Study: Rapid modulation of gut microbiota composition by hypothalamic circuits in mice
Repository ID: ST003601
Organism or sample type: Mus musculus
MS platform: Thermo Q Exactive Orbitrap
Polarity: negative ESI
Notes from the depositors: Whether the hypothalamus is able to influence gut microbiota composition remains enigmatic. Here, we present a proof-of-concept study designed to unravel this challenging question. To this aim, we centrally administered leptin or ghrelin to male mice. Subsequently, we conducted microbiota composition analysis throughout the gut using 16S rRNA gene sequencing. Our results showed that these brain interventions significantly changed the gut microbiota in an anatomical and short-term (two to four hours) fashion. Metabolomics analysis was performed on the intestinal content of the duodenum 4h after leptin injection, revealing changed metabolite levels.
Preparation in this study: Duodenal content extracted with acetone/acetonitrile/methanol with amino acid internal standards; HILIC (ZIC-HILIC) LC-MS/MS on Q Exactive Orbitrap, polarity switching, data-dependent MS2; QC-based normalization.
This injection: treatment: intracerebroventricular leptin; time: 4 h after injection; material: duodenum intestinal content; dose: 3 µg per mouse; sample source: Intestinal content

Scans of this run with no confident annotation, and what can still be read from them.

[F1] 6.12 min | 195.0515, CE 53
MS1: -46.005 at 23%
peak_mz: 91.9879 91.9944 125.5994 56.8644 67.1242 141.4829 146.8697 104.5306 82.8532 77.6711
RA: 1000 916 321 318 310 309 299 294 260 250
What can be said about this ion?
Ion formula probably C6H11O7-. A better scan would help confirm this. Some main peaks are unassigned, so the spectrum may be mixed.

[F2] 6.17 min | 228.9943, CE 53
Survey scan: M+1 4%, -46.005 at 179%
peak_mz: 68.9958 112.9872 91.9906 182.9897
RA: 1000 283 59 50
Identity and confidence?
The ion is C4H3F6O4-. Likely class: Organooxygen compounds. A better scan would help confirm this. (p = 0.97).
Peaks:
  68.9958: CF3-
  182.9897: C3HF6O2- loss of CH2O2

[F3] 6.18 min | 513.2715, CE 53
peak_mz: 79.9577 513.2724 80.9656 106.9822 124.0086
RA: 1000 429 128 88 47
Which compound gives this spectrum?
Likely formula C26H43NO7S ([M-H]-, ion C26H42NO7S-). What was isolated is the M+1 isotope of that ion. (p = 0.85)

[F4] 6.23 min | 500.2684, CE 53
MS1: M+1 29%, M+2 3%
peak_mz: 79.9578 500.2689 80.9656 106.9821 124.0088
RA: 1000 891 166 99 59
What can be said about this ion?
[M-H]- of C25H43NO7S; probably CC(CC(=O)NCCS(=O)(=O)O)C1CCC2C3C(O)CC4CC(O)CCC4(C)C3CC(O)C12C or a near isomer. Likely class: Steroids and steroid derivatives. (p = 0.84).
Peaks:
  80.9656: HO3S-
  500.2689: precursor
Chance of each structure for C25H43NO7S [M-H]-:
  CC(CC(=O)NCCS(=O)(=O)O)C1CCC2C3C(O)CC4CC(O)CCC4(C)C3CC(O)C12C 0.16
  CC(CC(=O)NCCS(=O)(=O)O)C1CCC2C3C(O)C(O)C4CC(O)CCC4(C)C3CCC12C (in silico) 0.04
  CC12CCC(O)CC1CC(O)C1C2CC(O)C2(C)C(CCCC(=O)NCCS(=O)(=O)O)CCC12 0.03
  not listed 0.77

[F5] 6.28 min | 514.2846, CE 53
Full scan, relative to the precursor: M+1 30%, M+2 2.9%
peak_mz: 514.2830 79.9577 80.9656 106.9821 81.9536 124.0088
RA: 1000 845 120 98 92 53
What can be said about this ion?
[M-H]- of C26H45NO7S; probably Taurocholic acid, CC(CCC(=O)NCCS(=O)(=O)O)C1CCC2C3C(O)CC4CC(O)CCC4(C)C3CC(O)C12C or a near isomer. (p = 0.74).
Peaks:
  80.9656: HO3S-
  514.2830: precursor
Chance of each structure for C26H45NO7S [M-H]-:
  taurohyocholic acid, CC(CCC(=O)NCCS(=O)(=O)O)C1CCC2C3C(O)C(O)C4CC(O)CCC4(C)C3CCC12C 0.07
  Taurocholic acid, CC(CCC(=O)NCCS(=O)(=O)O)C1CCC2C3C(O)CC4CC(O)CCC4(C)C3CC(O)C12C 0.06
  CC(CCC(=O)NCCS(=O)(=O)O)C1CCC2C3(O)CCC4CC(O)CCC4(C)C3CC(O)C12C 0.04
  not listed 0.83

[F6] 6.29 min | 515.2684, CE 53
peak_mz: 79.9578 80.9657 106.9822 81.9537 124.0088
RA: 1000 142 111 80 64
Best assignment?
Ion formula probably C26H43O8S-. (p = 0.79) The spectrum may be mixed.
Peaks:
  80.9657: HO3S-
Chance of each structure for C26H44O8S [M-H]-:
  CC(CCC(=O)OCCS(=O)(=O)O)C1CCC2C3C(O)CC4CC(O)CCC4(C)C3CC(O)C12C 0.22
  CC(CCC(=O)OCCS(=O)(=O)O)C1CCC2C3C(O)C(O)C4CC(O)CCC4(C)C3CCC12C (in silico) 0.03
  not listed 0.75

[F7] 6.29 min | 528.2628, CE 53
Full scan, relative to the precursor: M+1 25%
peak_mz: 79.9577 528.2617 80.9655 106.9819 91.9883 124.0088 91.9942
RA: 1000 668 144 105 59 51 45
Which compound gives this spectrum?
Tentative formulas, best first: C26H42NO8S- (score 0.08, explains 60%). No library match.

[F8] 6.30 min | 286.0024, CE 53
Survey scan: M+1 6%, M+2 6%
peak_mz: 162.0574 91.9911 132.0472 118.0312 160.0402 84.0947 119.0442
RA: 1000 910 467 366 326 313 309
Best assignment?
Ion formula probably C10H8NO7S-. A better scan would help confirm this.

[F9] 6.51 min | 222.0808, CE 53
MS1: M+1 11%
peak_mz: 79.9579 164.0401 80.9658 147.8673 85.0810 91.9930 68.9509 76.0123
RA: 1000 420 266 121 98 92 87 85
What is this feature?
Likely calcium adduct ion: CaC10H16NO2-. (p = 0.73)

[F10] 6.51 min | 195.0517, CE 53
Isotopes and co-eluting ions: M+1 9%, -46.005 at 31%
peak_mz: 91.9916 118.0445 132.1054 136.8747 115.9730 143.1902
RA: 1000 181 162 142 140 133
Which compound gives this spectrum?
Ion formula probably C6H11O7-. A better scan would help confirm this.

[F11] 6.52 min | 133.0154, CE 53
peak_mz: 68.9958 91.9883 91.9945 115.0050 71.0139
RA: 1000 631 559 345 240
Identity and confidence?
Ion formula probably C5HN4O-. A better scan would help confirm this. Some main peaks are unassigned, so the spectrum may be mixed. The spectrum may be mixed.

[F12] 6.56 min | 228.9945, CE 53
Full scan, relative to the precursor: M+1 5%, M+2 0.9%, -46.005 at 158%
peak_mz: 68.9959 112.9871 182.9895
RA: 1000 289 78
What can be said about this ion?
Ion formula probably C4H3F6O4-. (p = 0.84).
Peaks:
  68.9959: CF3-
  182.9895: C3HF6O2- loss of CH2O2

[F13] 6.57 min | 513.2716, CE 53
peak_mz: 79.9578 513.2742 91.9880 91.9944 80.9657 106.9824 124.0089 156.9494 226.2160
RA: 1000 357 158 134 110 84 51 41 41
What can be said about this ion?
Likely formula C26H43NO7S ([M-H]-, ion C26H42NO7S-). Likely class: Steroids and steroid derivatives. What was isolated is the M+1 isotope of that ion. (p = 0.84)

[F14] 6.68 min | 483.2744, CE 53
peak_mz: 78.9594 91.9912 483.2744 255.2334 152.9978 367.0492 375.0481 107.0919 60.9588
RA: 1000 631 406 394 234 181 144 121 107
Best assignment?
Tentatively the lipid LPG 16:0 (C22H45O9P, [M-H]-). (p = 0.54).
Peaks:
  78.9594: O3P-
  255.2334: C16H31O2-
  483.2744: precursor

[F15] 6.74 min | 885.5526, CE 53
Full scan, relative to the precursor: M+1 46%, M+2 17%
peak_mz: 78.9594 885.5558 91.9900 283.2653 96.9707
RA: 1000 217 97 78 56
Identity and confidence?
Probably PI 38:4, C47H83O13P, as [M-H]-. (p = 0.81).
Peaks:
  78.9594: O3P-
  96.9707: H2O4P-
  283.2653: C18H35O2-
  885.5558: precursor

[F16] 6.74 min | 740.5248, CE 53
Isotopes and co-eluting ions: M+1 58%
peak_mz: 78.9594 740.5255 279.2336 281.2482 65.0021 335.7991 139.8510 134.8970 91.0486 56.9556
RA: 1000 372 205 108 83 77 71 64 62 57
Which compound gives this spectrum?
Ion formula probably C41H75NO8P-. (p = 0.54).
Peaks:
  78.9594: O3P-
  279.2336: C18H31O2-
  281.2482: C18H33O2-
  740.5255: precursor

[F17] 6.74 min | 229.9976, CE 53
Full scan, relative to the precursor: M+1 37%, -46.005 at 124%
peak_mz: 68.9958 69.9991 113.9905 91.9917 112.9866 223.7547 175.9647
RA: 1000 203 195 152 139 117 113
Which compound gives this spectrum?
Ion formula probably C4H3F6O4-. What was isolated is the M+1 isotope of that ion. (p = 0.76)

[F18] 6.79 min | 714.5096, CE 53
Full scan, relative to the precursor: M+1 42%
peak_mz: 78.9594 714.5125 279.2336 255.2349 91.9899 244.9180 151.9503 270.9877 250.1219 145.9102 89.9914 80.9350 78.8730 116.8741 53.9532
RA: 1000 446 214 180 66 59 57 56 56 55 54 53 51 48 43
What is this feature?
Tentative formulas, best first: C39H73NO8P- (score 0.15, explains 38%). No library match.

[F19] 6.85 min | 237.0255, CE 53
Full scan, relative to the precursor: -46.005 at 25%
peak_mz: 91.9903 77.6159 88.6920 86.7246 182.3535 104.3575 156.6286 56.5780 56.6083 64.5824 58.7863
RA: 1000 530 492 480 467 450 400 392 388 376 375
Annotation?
Ion formula probably C7H9O9-. Another ion of the same compound would help confirm this. Some main peaks are unassigned, so the spectrum may be mixed.

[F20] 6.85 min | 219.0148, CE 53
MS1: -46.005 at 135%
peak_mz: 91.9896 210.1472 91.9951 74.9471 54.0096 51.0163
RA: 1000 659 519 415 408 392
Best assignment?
Ion formula probably C7H7O8-. Another ion of the same compound would help confirm this. Some main peaks are unassigned, so the spectrum may be mixed.

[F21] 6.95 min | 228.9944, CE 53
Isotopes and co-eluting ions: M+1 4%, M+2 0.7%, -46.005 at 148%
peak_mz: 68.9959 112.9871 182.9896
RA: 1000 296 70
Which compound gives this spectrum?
Ion formula probably C4H3F6O4-. (p = 0.84).
Peaks:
  68.9959: CF3-
  182.9896: C3HF6O2- loss of CH2O2

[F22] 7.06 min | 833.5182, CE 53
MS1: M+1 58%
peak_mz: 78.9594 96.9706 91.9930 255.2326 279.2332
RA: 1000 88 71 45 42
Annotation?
Ion formula probably C43H78O13P-. This spectrum alone may not be enough to confirm it. (p = 0.67).
Peaks:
  78.9594: O3P-
  96.9706: H2O4P-
  255.2326: C16H31O2-
  279.2332: C18H31O2-

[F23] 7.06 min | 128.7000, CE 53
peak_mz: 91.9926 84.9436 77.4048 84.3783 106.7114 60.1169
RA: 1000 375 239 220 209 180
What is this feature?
Reads as inorganic or metal-containing ion. A better scan would help confirm this. (p = 0.78) The spectrum may be mixed.

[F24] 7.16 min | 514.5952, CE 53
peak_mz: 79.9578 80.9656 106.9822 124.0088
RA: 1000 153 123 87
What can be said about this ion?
Reads as inorganic or metal-containing ion. (p = 0.80) The spectrum may be mixed.

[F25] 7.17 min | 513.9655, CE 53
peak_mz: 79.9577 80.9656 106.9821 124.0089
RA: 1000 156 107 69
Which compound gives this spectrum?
Reads as inorganic or metal-containing ion. (p = 0.80) The spectrum may be mixed.
